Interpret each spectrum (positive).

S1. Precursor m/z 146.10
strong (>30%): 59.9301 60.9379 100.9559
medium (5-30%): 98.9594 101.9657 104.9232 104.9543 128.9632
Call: Likely inorganic or metal-containing ion. Observed at 17.8 min.

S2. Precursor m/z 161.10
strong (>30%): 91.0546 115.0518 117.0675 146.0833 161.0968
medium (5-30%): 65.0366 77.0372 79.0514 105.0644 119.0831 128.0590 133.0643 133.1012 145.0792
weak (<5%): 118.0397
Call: Not annotated. Observed at 17.8 min.

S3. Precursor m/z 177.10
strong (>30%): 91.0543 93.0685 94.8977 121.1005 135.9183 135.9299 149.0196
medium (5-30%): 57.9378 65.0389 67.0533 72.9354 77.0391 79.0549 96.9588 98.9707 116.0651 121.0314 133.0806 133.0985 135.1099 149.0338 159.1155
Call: Small ions: 65.0389 C5H5+. Observed at 17.8 min.

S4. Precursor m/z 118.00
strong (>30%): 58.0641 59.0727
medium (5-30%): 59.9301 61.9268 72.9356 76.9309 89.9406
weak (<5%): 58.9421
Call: Likely inorganic or metal-containing ion. This scan alone may not settle the call. Observed at 17.8 min.

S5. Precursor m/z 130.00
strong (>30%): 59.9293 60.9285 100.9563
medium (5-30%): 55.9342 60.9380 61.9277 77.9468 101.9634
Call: Likely inorganic or metal-containing ion. Observed at 17.8 min.

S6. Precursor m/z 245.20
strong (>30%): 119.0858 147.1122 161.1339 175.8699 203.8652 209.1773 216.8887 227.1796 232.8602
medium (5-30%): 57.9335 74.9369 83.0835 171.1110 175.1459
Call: Likely inorganic or metal-containing ion. This scan alone may not settle the call. Observed at 17.8 min.

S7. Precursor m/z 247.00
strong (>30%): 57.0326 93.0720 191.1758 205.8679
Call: Likely inorganic or metal-containing ion. This scan alone may not settle the call. Observed at 17.8 min.

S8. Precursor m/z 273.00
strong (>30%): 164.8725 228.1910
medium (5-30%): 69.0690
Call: Likely inorganic or metal-containing ion. This scan alone may not settle the call. Observed at 17.8 min.

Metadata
Organism: Mus musculus
Instrument: ABI Sciex 5600 TripleTOF
Genotype: wild type
Treatment: none (chow diet)
Material: serum
Sample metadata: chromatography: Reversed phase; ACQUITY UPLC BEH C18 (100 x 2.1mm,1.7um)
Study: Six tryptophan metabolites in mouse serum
